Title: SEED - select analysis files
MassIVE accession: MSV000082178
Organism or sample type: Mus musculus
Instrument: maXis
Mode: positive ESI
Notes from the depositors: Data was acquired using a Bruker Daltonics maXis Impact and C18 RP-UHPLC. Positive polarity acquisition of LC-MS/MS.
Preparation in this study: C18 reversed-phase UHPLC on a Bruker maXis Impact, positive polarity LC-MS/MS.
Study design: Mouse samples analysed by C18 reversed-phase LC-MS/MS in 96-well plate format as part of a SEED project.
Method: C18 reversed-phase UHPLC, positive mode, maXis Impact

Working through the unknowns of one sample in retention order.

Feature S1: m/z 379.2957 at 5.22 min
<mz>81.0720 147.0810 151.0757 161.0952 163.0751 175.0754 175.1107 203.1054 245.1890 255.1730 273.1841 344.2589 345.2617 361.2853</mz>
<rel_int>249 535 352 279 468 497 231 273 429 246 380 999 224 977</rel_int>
<ion>"" "C10H11O+" "C9H11O2+" "C11H13O+" "C10H11O2+" "C11H11O2+" "" "" "C17H25O+" "" "" "C22H34NO2+" "" "C22H37N2O2+"</ion>
Result: Best ion formula, uncertain: C22H39N2O3+. (p = 0.54)

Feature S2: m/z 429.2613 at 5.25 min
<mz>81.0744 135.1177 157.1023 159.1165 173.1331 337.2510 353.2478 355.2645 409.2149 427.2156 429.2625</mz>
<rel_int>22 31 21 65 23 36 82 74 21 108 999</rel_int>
<ion>"" "C10H15+" "" "C12H15+" "C13H17+" "C22H34NaO+" "C24H33O2+" "C24H35O2+" "" "" "C24H38NaO5+ (precursor)"</ion>
Result: Composition C24H38NaO5+; not identified further. A better scan would help confirm this. (p = 0.95)

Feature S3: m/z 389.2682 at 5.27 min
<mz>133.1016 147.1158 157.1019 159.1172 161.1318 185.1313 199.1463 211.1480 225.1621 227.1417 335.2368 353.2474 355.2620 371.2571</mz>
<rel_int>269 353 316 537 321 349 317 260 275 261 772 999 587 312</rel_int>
<ion>"C10H13+" "" "C12H13+" "C12H15+" "C12H17+" "" "" "C16H19+" "" "" "C24H31O+" "C24H33O2+" "" "C24H35O3+"</ion>
Result: Tentatively CC(CCC(=O)O)C1CCC2C3C(=O)C(O)C4CC(O)CCC4(C)C3CCC12C or a related isomer (C24H38O5, [M+H-H2O]+). Class: Steroids and steroid derivatives. (p = 0.54).
Structure candidates, most likely first: 3,12-Diketocholanic acid, CC(CCC(=O)O)C1CCC2C3CCC4CC(=O)CCC4(C)C3CC(=O)C12C as [M+H]+: 0.27 | CC(CCC(=O)O)C1CCC2C3C(=O)C(O)C4CC(O)CCC4(C)C3CCC12C as [M+H-H2O]+: 0.06 | 7-Ketodeoxycholic acid, CC(CCC(=O)O)C1CCC2C3C(=O)CC4CC(O)CCC4(C)C3CC(O)C12C as [M+H-H2O]+: 0.04 | 3,7-Diketocholanic acid, CC(CCC(=O)O)C1CCC2C3C(=O)CC4CC(=O)CCC4(C)C3CCC12C as [M+H]+: 0.03 | CC(CCC(=O)O)C1CCC2C3C(=O)CC4CC(O)CCC4(C)C3C(O)CC12C as [M+H-H2O]+: 0.03 | not listed: 0.57

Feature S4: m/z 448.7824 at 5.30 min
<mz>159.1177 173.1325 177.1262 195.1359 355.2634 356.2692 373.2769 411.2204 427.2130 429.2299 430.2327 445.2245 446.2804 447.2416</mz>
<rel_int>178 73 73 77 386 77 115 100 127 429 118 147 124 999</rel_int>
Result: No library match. No confident formula. Fragments with one fitting formula: 173.1325 C13H17+.

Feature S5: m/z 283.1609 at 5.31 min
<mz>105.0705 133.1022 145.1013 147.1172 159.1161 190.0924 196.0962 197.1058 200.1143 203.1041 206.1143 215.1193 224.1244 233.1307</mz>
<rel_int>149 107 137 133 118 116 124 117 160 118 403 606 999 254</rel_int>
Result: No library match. No confident formula.

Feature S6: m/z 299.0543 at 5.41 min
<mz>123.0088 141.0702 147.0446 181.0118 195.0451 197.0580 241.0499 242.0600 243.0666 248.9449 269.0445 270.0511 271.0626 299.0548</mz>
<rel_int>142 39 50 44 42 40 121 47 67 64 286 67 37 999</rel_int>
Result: Best ion formula, uncertain: C16H11O6+. A better scan would help confirm this.

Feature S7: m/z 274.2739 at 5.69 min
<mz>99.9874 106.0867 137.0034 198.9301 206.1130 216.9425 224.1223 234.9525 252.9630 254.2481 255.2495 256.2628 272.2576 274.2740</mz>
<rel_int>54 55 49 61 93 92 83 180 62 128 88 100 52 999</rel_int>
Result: Composition C16H36NO2+; not identified further.

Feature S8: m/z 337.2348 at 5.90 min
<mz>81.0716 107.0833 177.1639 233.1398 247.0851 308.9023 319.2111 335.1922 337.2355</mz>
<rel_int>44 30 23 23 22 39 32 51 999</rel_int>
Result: Composition C18H34NaO4+; not identified further. This ion alone may not settle the call.

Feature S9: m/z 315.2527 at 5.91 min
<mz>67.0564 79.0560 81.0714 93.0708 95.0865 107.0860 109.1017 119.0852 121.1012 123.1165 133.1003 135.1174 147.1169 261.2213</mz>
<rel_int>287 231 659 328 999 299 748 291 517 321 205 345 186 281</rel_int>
<ion>"" "" "" "C7H9+" "C7H11+" "C8H11+" "C8H13+" "C9H11+" "C9H13+" "C9H15+" "C10H13+" "C10H15+" "C11H15+" "C18H29O+"</ion>
Result: C18H35O4+; most likely C18H34O4 as [M+H]+. No structure assigned. (p = 0.90).
Structure candidates for C18H34O4 [M+H]+, most likely first: 18-hydroxy-(9,10)-epoxy-octadecanoate, O=C(O)CCCCCCCC1OC1CCCCCCCCO: 0.11 | not listed: 0.89

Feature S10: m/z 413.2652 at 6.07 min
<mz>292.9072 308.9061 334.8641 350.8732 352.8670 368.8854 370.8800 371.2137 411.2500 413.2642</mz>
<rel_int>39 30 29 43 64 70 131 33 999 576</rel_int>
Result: Best ion formula, uncertain: C24H38NaO4+. A better scan would help confirm this.

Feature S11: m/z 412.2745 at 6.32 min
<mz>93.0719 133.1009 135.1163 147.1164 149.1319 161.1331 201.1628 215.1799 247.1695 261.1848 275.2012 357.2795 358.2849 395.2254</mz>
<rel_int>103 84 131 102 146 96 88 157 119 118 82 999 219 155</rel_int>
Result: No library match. No confident formula. Fragments with one fitting formula: 161.1331 C12H17+, 149.1319 C11H17+, 147.1164 C11H15+, 135.1163 C10H15+, 133.1009 C10H13+.

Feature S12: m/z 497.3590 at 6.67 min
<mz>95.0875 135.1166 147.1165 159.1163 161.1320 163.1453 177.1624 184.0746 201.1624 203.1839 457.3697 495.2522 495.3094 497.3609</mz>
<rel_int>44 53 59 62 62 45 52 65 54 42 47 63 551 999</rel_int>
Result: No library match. No confident formula. Fragments with one fitting formula: 161.1320 C12H17+, 159.1163 C12H15+, 147.1165 C11H15+, 135.1166 C10H15+.

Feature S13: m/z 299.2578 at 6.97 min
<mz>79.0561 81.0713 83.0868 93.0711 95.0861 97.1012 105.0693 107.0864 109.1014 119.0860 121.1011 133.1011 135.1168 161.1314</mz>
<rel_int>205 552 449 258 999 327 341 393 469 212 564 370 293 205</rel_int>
<ion>"" "" "" "" "C7H11+" "C7H13+" "C8H9+" "C8H11+" "C8H13+" "C9H11+" "C9H13+" "C10H13+" "C10H15+" ""</ion>
Result: A weak lead: FA 18:1;O, C18H34O3, [M+H]+. (p = 0.51)

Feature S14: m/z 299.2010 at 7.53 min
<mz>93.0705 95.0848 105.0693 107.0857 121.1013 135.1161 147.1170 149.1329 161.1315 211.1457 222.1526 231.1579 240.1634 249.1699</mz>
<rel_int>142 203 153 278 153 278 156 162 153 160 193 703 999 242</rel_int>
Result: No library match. No confident formula. Fragments with one fitting formula: 149.1329 C11H17+, 147.1170 C11H15+, 121.1013 C9H13+, 107.0857 C8H11+, 105.0693 C8H9+, 93.0705 C7H9+.

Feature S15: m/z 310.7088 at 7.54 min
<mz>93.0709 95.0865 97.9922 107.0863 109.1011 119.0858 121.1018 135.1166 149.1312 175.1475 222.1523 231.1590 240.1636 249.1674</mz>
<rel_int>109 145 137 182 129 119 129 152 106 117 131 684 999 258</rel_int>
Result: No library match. No confident formula. Fragments with one fitting formula: 109.1011 C8H13+.
